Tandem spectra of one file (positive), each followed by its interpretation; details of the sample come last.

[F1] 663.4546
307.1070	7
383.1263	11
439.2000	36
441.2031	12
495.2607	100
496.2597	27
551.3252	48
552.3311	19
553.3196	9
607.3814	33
Best ion formula, uncertain: C42H64O4P+. A better scan would help confirm this. Much of the strong signal is not assigned to this ion. Retention 10.2 min.

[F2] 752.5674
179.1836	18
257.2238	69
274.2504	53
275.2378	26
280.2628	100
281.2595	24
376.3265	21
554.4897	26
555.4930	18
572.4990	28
Tentatively the lipid HexCer 37:4;O3 (C43H77NO9, [M+H]+). Estimated probability 0.51. Retention 8.9 min.
Assigned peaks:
  275.2378 C19H31O+
  280.2628 C18H34NO+
  555.4930 C41H63+

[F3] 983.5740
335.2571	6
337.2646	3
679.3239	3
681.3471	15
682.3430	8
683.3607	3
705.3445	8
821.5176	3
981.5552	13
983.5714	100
No formula scored well. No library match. Retention 8.3 min.

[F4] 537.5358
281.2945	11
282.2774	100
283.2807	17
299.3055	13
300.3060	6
Composition C34H69N2O2+; not identified further. A better scan would help confirm this. Retention 10.4 min.

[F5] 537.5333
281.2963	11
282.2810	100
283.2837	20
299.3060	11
Composition C34H69N2O2+; not identified further. A better scan would help confirm this. Retention 10.4 min.

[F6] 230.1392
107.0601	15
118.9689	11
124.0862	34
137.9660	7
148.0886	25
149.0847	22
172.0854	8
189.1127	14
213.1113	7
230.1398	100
Best ion formula, uncertain: C12H16N5+. A better scan would help confirm this. Retention 12.4 min.

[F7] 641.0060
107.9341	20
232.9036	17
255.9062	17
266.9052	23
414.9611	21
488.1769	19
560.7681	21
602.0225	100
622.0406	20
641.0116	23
Reads as inorganic or metal-containing ion. Estimated probability 0.65. Retention 12.9 min.

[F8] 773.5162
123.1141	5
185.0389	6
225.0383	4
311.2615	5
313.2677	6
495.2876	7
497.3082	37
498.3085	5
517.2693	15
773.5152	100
Reads as siloxane background ion. A better scan would help confirm this. Estimated probability 0.93. Retention 9.0 min.

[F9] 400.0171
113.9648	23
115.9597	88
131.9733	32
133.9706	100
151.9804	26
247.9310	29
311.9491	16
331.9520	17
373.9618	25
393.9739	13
Reads as inorganic or metal-containing ion. Estimated probability 0.80. Retention 13.0 min.

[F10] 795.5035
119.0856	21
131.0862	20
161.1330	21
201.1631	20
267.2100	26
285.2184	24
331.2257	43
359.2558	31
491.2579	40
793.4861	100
Fragments with one fitting formula: 161.1330 C12H17+, 131.0862 C10H11+, 119.0856 C9H11+. No formula scored well. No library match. Retention 8.4 min.

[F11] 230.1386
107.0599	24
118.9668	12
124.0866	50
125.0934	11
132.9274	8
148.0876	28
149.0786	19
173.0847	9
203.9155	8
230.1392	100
Best ion formula, uncertain: C11H20NO4+. A better scan would help confirm this. Retention 12.5 min.

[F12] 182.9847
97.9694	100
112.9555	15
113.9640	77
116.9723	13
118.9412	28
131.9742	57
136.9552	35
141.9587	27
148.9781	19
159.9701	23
Reads as inorganic or metal-containing ion. Estimated probability 0.80. Retention 12.7 min.

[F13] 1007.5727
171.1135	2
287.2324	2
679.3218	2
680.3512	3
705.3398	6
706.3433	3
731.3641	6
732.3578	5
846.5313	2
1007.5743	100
No formula scored well. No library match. Retention 8.2 min.

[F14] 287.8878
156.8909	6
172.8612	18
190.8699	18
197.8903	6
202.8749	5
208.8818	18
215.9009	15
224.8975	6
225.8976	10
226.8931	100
Reads as inorganic or metal-containing ion. Estimated probability 0.80. Retention 12.7 min.

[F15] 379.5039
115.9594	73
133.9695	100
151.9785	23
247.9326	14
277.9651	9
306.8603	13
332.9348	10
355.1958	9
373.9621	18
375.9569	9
Reads as inorganic or metal-containing ion. Estimated probability 0.65. Retention 12.7 min.

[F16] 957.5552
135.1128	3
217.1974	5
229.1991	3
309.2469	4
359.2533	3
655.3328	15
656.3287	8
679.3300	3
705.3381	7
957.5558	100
Fragments with one fitting formula: 135.1128 C5H15N2O2+. No formula scored well. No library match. Retention 8.1 min.

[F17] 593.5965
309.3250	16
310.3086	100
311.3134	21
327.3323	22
Best ion formula, uncertain: C38H77N2O2+. A better scan would help confirm this. Retention 9.5 min.

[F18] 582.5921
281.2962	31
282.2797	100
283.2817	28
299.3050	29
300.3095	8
[M+NH4]+ of C36H72N2O2; a weak lead is N-[2-(hexadecanoylamino)ethyl]octadecanamide, CCCCCCCCCCCCCCCCCC(=O)NCCNC(=O)CCCCCCCCCCCCCCC or something close to it. Estimated probability 0.69. Retention 10.4 min.
Chance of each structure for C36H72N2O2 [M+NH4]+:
  N-[2-(hexadecanoylamino)ethyl]octadecanamide, CCCCCCCCCCCCCCCCCC(=O)NCCNC(=O)CCCCCCCCCCCCCCC, p=0.69
  something else, p=0.31
Assigned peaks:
  281.2962 C18H37N2+
  282.2797 C18H36NO+
  299.3050 C18H39N2O+

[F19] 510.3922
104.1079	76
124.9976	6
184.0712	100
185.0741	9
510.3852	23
Composition C26H57NO6P+; not identified further. A better scan would help confirm this. Retention 6.7 min.

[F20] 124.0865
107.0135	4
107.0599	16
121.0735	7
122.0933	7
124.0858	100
Best ion formula, uncertain: C6H10N3+. Retention 12.3 min.

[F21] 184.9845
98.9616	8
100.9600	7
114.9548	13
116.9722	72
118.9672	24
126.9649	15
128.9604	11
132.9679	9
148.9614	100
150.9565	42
Reads as inorganic or metal-containing ion. Estimated probability 0.80. Retention 12.4 min.

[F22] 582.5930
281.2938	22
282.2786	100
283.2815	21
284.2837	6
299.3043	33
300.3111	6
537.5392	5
[M+NH4]+ of C36H72N2O2; probably N-[2-(hexadecanoylamino)ethyl]octadecanamide, CCCCCCCCCCCCCCCCCC(=O)NCCNC(=O)CCCCCCCCCCCCCCC or a near isomer. Estimated probability 0.71. Retention 10.4 min.
Chance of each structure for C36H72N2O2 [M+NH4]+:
  N-[2-(hexadecanoylamino)ethyl]octadecanamide, CCCCCCCCCCCCCCCCCC(=O)NCCNC(=O)CCCCCCCCCCCCCCC, p=0.71
  something else, p=0.29
Assigned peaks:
  282.2786 C18H36NO+

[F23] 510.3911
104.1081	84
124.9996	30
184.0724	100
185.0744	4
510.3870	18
Composition C26H57NO6P+; not identified further. A better scan would help confirm this. Estimated probability 0.97. Retention 6.7 min.
Assigned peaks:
  104.1081 C5H14NO+
  124.9996 C2H6O4P+
  510.3870 C26H57NO6P+ precursor

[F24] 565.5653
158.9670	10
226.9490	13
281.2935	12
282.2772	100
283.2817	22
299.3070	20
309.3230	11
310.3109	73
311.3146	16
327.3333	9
Composition C36H73N2O2+; not identified further. A better scan would help confirm this. Retention 11.5 min.

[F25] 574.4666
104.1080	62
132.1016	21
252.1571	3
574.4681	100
Best ion formula, uncertain: C32H64NO7+. A better scan would help confirm this. Estimated probability 0.89. Retention 8.2 min.
Assigned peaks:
  104.1080 C5H14NO+
  132.1016 C6H14NO2+
  574.4681 C32H64NO7+ precursor

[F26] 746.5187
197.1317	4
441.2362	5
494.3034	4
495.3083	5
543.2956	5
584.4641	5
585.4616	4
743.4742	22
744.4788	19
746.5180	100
Best ion formula, uncertain: C41H73NNaO9+. A better scan would help confirm this. Retention 8.4 min.

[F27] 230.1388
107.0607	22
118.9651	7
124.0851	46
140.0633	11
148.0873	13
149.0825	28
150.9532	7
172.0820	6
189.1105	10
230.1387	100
Best ion formula, uncertain: C11H20NO4+. A better scan would help confirm this. Retention 12.4 min.

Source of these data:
Source given for the study: Coral
Instrument: Q Exactive
Study design: Non-targeted metabolomics of coral fractions separated into mitochondria and algal symbiont organelle preparations. Samples include whole coral, mitochondrial and symbiont fractions, some at several time points (T1, T2, T4, T16).
This injection: material: whole coral
Title: Coral Organelles
Keywords: Coral, non-targted metabolomics
